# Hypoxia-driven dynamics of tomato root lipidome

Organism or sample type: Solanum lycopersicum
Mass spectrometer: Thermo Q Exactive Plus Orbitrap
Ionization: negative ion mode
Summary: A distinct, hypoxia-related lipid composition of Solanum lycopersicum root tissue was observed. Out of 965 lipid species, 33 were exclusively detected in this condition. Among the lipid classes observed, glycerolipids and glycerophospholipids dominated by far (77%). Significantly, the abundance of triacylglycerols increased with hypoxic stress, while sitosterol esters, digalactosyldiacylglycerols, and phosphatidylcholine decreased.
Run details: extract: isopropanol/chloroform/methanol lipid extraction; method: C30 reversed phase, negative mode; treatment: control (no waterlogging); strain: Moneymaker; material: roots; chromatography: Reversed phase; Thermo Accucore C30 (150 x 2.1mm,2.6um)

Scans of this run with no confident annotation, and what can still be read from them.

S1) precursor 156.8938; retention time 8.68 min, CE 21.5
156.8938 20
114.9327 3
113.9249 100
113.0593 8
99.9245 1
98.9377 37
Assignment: Likely inorganic or metal-containing ion. The spectrum may be mixed.

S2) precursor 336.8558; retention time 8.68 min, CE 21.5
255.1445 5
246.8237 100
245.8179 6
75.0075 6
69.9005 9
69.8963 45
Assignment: Likely inorganic or metal-containing ion. This scan alone may not settle the call.

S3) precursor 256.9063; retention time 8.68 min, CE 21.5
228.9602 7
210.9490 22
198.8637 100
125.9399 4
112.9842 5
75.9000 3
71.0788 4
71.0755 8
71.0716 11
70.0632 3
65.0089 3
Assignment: Likely inorganic or metal-containing ion.

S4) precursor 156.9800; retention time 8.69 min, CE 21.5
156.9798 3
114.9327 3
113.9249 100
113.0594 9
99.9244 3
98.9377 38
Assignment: Likely inorganic or metal-containing ion.

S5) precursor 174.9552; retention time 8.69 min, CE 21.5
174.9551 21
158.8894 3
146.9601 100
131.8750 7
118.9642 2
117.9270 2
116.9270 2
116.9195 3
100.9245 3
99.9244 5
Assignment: Likely inorganic or metal-containing ion.

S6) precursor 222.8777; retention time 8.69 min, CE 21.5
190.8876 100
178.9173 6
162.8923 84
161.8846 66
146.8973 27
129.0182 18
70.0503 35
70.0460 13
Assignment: Likely inorganic or metal-containing ion.

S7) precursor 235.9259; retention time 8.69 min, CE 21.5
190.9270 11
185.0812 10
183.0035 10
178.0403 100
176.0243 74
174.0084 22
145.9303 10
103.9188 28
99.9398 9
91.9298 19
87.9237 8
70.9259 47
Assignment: Likely inorganic or metal-containing ion. This scan alone may not settle the call.

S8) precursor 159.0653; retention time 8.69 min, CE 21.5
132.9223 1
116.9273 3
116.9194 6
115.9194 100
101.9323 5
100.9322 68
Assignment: Likely inorganic or metal-containing ion. The spectrum may be mixed.
